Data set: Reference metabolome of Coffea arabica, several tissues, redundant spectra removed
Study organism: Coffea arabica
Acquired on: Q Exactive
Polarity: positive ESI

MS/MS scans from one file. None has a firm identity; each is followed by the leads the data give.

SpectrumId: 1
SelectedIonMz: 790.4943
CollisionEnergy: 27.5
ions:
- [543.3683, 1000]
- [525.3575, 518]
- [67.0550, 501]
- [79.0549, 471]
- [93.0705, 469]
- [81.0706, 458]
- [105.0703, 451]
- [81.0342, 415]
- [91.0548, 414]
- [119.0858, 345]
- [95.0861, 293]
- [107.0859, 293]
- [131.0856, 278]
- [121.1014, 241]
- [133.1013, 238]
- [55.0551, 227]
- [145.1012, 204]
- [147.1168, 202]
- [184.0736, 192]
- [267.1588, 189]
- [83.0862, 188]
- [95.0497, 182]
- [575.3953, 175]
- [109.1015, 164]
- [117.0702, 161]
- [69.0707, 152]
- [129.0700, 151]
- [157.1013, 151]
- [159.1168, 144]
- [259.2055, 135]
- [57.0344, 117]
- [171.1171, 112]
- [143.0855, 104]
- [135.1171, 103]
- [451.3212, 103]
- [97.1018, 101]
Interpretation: Small ions: 171.1171 C13H15+, 159.1168 C12H15+, 157.1013 C12H13+, 147.1168 C11H15+, 145.1012 C11H13+, 143.0855 C11H11+, 135.1171 C10H15+, 133.1013 C10H13+, 131.0856 C10H11+, 129.0700 C10H9+, 121.1014 C9H13+, 119.0858 C9H11+, 117.0702 C9H9+, 109.1015 C8H13+, 107.0859 C8H11+, 105.0703 C8H9+, 97.1018 C7H13+, 95.0861 C7H11+, 95.0497 C6H7O+, 93.0705 C7H9+, 91.0548 C7H7+, 83.0862 C6H11+, 81.0706 C6H9+, 81.0342 C5H5O+. Formula: undetermined. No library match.

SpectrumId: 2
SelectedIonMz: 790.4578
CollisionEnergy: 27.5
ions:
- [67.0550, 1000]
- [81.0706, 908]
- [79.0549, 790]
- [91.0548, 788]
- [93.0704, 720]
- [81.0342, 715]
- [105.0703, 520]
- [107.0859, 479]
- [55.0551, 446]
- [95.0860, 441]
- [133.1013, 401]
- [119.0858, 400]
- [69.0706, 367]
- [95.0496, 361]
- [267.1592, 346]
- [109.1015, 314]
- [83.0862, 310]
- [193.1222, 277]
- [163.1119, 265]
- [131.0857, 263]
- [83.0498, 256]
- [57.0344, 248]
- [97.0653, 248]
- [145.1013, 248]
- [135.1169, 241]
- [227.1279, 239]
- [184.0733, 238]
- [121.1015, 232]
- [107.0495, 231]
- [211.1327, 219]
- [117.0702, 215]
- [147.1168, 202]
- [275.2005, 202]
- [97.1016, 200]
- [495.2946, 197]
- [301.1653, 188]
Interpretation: Small ions: 163.1119 C11H15O+, 147.1168 C11H15+, 145.1013 C11H13+, 135.1169 C10H15+, 133.1013 C10H13+, 131.0857 C10H11+, 121.1015 C9H13+, 119.0858 C9H11+, 117.0702 C9H9+, 109.1015 C8H13+, 107.0859 C8H11+, 107.0495 C7H7O+, 105.0703 C8H9+, 97.1016 C7H13+, 97.0653 C6H9O+, 95.0860 C7H11+, 95.0496 C6H7O+, 93.0704 C7H9+, 91.0548 C7H7+, 83.0862 C6H11+, 83.0498 C5H7O+, 81.0706 C6H9+, 81.0342 C5H5O+, 79.0549 C6H7+. Formula: undetermined. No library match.

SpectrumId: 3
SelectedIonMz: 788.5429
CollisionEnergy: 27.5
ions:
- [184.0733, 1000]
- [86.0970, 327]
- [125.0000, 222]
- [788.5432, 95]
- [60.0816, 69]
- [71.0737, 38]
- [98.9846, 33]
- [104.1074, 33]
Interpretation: Likely the lipid PS 36:2 (C42H78NO10P, [M+H]+). Estimated probability 0.83.
Annotated peaks: m/z 60.0816 C3H10N+ | m/z 86.0970 C5H12N+ | m/z 125.0000 C2H6O4P+ | m/z 184.0733 C5H15NO4P+ | m/z 788.5432 C42H79NO10P+ precursor

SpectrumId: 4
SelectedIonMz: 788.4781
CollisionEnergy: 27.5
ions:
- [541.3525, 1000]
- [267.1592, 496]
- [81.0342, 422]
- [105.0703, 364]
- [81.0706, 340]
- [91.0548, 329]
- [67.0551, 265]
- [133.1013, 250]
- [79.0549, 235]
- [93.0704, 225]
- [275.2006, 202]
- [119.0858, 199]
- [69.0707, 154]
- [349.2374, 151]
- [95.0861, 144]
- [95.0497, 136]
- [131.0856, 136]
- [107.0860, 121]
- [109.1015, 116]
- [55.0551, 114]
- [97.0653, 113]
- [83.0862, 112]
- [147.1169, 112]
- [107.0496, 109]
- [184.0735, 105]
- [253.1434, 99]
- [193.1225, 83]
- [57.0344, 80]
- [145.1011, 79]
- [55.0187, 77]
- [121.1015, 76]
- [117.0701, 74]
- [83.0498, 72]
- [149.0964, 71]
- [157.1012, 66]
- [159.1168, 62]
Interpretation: Small ions: 159.1168 C12H15+, 157.1012 C12H13+, 149.0964 C10H13O+, 147.1169 C11H15+, 145.1011 C11H13+, 133.1013 C10H13+, 131.0856 C10H11+, 121.1015 C9H13+, 119.0858 C9H11+, 117.0701 C9H9+, 109.1015 C8H13+, 107.0860 C8H11+, 107.0496 C7H7O+, 105.0703 C8H9+, 97.0653 C6H9O+, 95.0861 C7H11+, 95.0497 C6H7O+, 93.0704 C7H9+, 91.0548 C7H7+, 83.0862 C6H11+, 83.0498 C5H7O+, 81.0342 C5H5O+. Formula: undetermined. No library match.

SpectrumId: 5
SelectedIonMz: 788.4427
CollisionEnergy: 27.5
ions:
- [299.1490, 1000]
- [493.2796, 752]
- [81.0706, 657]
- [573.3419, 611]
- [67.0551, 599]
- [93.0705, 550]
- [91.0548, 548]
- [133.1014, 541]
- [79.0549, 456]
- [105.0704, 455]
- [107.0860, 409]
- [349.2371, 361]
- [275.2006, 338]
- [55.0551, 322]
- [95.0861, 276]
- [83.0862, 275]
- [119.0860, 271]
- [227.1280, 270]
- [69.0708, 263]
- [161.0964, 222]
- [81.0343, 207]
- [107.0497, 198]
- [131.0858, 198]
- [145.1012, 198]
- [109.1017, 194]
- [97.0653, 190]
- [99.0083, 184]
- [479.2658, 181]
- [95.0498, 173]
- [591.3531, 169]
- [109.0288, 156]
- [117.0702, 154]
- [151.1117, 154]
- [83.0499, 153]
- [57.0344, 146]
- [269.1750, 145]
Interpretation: Small ions: 151.1117 C10H15O+, 145.1012 C11H13+, 133.1014 C10H13+, 131.0858 C10H11+, 119.0860 C9H11+, 117.0702 C9H9+, 109.1017 C8H13+, 109.0288 C6H5O2+, 107.0860 C8H11+, 107.0497 C7H7O+, 105.0704 C8H9+, 99.0083 C4H3O3+, 97.0653 C6H9O+, 95.0861 C7H11+, 95.0498 C6H7O+, 93.0705 C7H9+, 91.0548 C7H7+. Formula: undetermined. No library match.

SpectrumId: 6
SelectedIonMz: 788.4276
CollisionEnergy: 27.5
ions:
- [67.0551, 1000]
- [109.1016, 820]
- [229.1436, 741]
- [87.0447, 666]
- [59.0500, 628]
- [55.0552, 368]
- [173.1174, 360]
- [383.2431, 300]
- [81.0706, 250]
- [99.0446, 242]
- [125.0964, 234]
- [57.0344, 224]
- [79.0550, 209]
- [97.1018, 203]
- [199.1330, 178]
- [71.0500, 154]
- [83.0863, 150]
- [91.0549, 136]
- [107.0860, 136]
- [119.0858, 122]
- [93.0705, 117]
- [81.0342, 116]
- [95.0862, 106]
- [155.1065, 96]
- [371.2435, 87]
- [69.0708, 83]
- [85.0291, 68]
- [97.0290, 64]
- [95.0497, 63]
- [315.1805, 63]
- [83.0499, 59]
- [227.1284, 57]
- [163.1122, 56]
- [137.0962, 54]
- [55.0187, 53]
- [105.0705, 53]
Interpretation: Small ions: 173.1174 C9H17O3+, 163.1122 C11H15O+, 155.1065 C9H15O2+, 137.0962 C9H13O+, 125.0964 C8H13O+, 119.0858 C9H11+, 109.1016 C8H13+, 107.0860 C8H11+, 105.0705 C8H9+, 99.0446 C5H7O2+, 97.1018 C7H13+, 97.0290 C5H5O2+, 95.0862 C7H11+, 95.0497 C6H7O+, 93.0705 C7H9+, 91.0549 C7H7+, 87.0447 C4H7O2+, 85.0291 C4H5O2+. Formula: undetermined. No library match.

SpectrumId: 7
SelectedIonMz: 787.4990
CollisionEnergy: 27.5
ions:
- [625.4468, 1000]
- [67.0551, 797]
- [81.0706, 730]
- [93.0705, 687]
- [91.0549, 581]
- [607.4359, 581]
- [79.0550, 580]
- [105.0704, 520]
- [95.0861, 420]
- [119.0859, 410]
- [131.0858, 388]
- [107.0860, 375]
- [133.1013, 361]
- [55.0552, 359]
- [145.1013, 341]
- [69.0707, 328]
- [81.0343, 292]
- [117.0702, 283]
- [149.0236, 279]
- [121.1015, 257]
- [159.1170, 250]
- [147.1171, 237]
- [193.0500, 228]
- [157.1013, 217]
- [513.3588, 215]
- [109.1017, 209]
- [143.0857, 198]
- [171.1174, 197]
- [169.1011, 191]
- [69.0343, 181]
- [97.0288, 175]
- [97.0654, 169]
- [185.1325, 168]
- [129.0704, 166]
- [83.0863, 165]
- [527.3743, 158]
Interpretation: Precursor loses C6H10O5 to 625.4468, C6H12O6 to 607.4359. Small ions: 171.1174 C13H15+, 169.1011 C13H13+, 159.1170 C12H15+, 157.1013 C12H13+, 147.1171 C11H15+, 145.1013 C11H13+, 143.0857 C11H11+, 133.1013 C10H13+, 131.0858 C10H11+, 129.0704 C10H9+, 121.1015 C9H13+, 119.0859 C9H11+, 117.0702 C9H9+, 109.1017 C8H13+, 107.0860 C8H11+, 105.0704 C8H9+, 97.0654 C6H9O+, 97.0288 C5H5O2+, 95.0861 C7H11+, 93.0705 C7H9+, 91.0549 C7H7+. Formula: undetermined. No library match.

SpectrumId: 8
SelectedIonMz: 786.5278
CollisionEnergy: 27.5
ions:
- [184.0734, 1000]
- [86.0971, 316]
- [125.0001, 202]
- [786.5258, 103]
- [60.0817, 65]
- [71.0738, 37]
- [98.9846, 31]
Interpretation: Likely the lipid PC 34:4;O2 (C42H76NO10P, [M+H]+). Estimated probability 0.80.
Annotated peaks: m/z 60.0817 C3H10N+ | m/z 86.0971 C5H12N+ | m/z 125.0001 C2H6O4P+ | m/z 184.0734 C5H15NO4P+ | m/z 786.5258 C42H77NO10P+ precursor

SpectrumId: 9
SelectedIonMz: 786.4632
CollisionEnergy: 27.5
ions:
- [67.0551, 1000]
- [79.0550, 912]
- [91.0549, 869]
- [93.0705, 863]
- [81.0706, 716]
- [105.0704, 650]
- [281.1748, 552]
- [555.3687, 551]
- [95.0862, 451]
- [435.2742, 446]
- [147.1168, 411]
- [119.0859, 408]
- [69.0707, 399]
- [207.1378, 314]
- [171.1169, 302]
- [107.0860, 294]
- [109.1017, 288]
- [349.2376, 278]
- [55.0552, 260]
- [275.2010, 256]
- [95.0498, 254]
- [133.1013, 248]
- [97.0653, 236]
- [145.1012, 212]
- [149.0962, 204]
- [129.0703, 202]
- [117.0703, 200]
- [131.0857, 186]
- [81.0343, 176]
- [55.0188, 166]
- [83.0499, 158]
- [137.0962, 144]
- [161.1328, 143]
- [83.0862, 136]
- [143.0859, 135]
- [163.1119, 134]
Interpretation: Small ions: 171.1169 C13H15+, 163.1119 C11H15O+, 161.1328 C12H17+, 149.0962 C10H13O+, 147.1168 C11H15+, 145.1012 C11H13+, 143.0859 C11H11+, 137.0962 C9H13O+, 133.1013 C10H13+, 131.0857 C10H11+, 129.0703 C10H9+, 119.0859 C9H11+, 117.0703 C9H9+, 109.1017 C8H13+, 107.0860 C8H11+, 105.0704 C8H9+, 97.0653 C6H9O+, 95.0862 C7H11+, 95.0498 C6H7O+, 93.0705 C7H9+, 91.0549 C7H7+, 83.0862 C6H11+. Formula: undetermined. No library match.

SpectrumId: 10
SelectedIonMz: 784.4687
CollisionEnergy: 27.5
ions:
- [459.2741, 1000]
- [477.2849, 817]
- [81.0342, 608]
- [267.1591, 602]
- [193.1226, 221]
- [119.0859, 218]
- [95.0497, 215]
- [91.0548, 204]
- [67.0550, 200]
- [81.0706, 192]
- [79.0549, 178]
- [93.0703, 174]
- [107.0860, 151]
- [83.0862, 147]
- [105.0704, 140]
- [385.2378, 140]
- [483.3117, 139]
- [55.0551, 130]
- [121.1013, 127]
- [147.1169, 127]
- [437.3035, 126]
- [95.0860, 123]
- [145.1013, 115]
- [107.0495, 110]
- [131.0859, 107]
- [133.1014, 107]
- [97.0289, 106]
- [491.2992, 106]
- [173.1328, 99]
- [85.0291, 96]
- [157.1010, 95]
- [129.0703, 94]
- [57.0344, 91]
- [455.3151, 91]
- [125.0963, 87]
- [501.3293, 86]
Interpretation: Small ions: 173.1328 C13H17+, 157.1010 C12H13+, 147.1169 C11H15+, 145.1013 C11H13+, 133.1014 C10H13+, 131.0859 C10H11+, 129.0703 C10H9+, 125.0963 C8H13O+, 121.1013 C9H13+, 119.0859 C9H11+, 107.0860 C8H11+, 107.0495 C7H7O+, 105.0704 C8H9+, 97.0289 C5H5O2+, 95.0860 C7H11+, 95.0497 C6H7O+, 93.0703 C7H9+, 91.0548 C7H7+, 85.0291 C4H5O2+, 83.0862 C6H11+, 81.0706 C6H9+, 81.0342 C5H5O+, 79.0549 C6H7+. Formula: undetermined. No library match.

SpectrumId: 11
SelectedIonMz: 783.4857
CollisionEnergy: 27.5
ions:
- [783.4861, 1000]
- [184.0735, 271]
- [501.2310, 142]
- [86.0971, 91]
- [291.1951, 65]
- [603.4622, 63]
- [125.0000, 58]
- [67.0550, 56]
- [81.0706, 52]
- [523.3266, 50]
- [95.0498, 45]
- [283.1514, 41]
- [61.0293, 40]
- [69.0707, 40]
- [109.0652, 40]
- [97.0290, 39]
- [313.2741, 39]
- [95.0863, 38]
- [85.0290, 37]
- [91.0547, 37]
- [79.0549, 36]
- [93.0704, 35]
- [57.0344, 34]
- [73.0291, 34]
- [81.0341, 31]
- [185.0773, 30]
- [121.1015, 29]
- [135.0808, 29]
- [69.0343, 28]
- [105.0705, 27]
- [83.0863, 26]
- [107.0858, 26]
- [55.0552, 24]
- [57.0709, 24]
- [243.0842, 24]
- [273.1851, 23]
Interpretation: Small ions: 135.0808 C9H11O+, 121.1015 C9H13+, 109.0652 C7H9O+, 107.0858 C8H11+, 105.0705 C8H9+, 97.0290 C5H5O2+, 95.0498 C6H7O+, 93.0704 C7H9+, 91.0547 C7H7+, 86.0971 C5H12N+, 85.0290 C4H5O2+, 81.0706 C6H9+, 81.0341 C5H5O+, 79.0549 C6H7+, 73.0291 C3H5O2+. Formula: undetermined. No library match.

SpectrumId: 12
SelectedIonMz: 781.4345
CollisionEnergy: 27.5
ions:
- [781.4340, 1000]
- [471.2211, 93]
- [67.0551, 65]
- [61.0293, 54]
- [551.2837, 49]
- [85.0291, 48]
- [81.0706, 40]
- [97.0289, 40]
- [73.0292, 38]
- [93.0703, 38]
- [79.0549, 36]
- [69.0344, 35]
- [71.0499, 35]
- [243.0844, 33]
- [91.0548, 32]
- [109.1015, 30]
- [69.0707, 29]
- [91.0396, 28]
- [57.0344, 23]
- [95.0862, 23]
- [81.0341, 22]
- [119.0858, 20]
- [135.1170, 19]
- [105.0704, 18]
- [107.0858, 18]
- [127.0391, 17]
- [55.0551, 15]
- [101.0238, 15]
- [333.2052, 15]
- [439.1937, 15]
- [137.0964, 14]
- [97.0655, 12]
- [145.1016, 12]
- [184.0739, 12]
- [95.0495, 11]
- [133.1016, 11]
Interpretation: C39H66NaO14+; most likely C39H66O14 as [M+Na]+. No structure assigned. Estimated probability 0.82.
Annotated peaks: m/z 55.0551 C4H7+ | m/z 57.0344 C3H5O+ | m/z 61.0293 C2H5O2+ | m/z 67.0551 C5H7+ | m/z 69.0344 C4H5O+ | m/z 69.0707 C5H9+ | m/z 71.0499 C4H7O+ | m/z 73.0292 C3H5O2+ | m/z 79.0549 C6H7+ | m/z 81.0341 C5H5O+ | m/z 81.0706 C6H9+ | m/z 85.0291 C4H5O2+ | m/z 91.0396 C3H7O3+ | m/z 91.0548 C7H7+ | m/z 93.0703 C7H9+ | m/z 95.0495 C6H7O+ | m/z 95.0862 C7H11+ | m/z 97.0289 C5H5O2+ | m/z 97.0655 C6H9O+ | m/z 101.0238 C4H5O3+ | m/z 105.0704 C8H9+ | m/z 107.0858 C8H11+ | m/z 109.1015 C8H13+ | m/z 119.0858 C9H11+ | m/z 127.0391 C6H7O3+ | m/z 133.1016 C10H13+ | m/z 135.1170 C10H15+ | m/z 137.0964 C9H13O+ | m/z 145.1016 C11H13+ | m/z 184.0739 C9H12O4+• | m/z 243.0844 C9H16NaO6+ | m/z 333.2052 C18H30NaO4+ | m/z 439.1937 C20H32NaO9+ | m/z 471.2211 C21H36NaO10+ | m/z 551.2837 C27H44NaO10+ | m/z 781.4340 C39H66NaO14+ precursor

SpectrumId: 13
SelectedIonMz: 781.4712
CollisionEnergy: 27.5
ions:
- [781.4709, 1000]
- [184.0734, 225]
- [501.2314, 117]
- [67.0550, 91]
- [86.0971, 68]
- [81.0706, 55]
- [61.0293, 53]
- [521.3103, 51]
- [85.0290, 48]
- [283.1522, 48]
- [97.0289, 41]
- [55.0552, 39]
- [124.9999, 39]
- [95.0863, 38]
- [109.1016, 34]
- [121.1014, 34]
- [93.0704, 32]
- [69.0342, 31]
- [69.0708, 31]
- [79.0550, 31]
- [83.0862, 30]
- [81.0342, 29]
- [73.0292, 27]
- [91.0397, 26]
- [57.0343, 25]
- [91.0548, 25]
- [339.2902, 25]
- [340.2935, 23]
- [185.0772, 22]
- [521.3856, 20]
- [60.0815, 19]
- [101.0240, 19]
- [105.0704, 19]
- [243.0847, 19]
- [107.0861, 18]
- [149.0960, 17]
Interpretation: Small ions: 149.0960 C10H13O+, 121.1014 C9H13+, 109.1016 C8H13+, 107.0861 C8H11+, 105.0704 C8H9+, 101.0240 C4H5O3+, 97.0289 C5H5O2+, 93.0704 C7H9+, 91.0548 C7H7+, 86.0971 C5H12N+, 85.0290 C4H5O2+, 83.0862 C6H11+. Formula: undetermined. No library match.

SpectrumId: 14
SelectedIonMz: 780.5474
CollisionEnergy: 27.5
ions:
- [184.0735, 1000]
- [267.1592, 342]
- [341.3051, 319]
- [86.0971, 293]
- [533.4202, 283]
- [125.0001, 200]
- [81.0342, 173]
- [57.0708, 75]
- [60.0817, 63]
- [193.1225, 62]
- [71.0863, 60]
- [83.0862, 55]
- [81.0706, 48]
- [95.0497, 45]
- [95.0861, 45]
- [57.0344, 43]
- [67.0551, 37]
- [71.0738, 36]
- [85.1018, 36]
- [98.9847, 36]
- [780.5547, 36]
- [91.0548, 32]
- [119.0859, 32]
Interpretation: Small ions: 86.0971 C5H12N+, 83.0862 C6H11+. Formula: undetermined. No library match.

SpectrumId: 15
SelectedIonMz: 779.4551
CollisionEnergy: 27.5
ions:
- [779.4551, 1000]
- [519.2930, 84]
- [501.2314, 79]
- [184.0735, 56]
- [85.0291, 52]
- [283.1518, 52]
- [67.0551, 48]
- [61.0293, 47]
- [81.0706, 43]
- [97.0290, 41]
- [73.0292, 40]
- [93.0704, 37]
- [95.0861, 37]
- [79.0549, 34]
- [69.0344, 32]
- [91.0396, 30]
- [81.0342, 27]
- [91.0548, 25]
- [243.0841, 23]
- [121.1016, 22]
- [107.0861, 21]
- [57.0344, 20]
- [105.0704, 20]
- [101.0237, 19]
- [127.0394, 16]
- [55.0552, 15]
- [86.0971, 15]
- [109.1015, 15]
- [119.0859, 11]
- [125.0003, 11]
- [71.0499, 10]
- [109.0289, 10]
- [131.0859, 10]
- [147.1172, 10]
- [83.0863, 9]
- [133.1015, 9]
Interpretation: Small ions: 147.1172 C11H15+, 133.1015 C10H13+, 131.0859 C10H11+, 127.0394 C6H7O3+, 121.1016 C9H13+, 119.0859 C9H11+, 109.1015 C8H13+, 109.0289 C6H5O2+, 107.0861 C8H11+, 105.0704 C8H9+, 101.0237 C4H5O3+, 97.0290 C5H5O2+, 95.0861 C7H11+, 93.0704 C7H9+, 91.0548 C7H7+, 91.0396 C3H7O3+, 86.0971 C5H12N+, 85.0291 C4H5O2+, 81.0706 C6H9+. Formula: undetermined. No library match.

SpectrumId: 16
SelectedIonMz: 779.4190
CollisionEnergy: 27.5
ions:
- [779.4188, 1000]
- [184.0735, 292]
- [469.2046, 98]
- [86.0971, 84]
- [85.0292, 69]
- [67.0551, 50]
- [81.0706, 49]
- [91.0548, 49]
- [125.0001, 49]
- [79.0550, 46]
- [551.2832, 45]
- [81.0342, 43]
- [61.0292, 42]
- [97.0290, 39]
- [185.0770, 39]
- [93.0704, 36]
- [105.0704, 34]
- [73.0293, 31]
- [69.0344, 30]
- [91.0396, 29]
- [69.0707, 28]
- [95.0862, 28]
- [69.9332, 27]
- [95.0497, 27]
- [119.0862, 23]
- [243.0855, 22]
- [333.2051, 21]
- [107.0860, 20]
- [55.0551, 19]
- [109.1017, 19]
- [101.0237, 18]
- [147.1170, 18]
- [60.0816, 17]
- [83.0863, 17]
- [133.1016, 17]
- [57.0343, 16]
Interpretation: Small ions: 147.1170 C11H15+, 133.1016 C10H13+, 119.0862 C9H11+, 109.1017 C8H13+, 107.0860 C8H11+, 105.0704 C8H9+, 101.0237 C4H5O3+, 97.0290 C5H5O2+, 95.0862 C7H11+, 95.0497 C6H7O+, 93.0704 C7H9+, 91.0548 C7H7+, 91.0396 C3H7O3+, 86.0971 C5H12N+. Formula: undetermined. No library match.
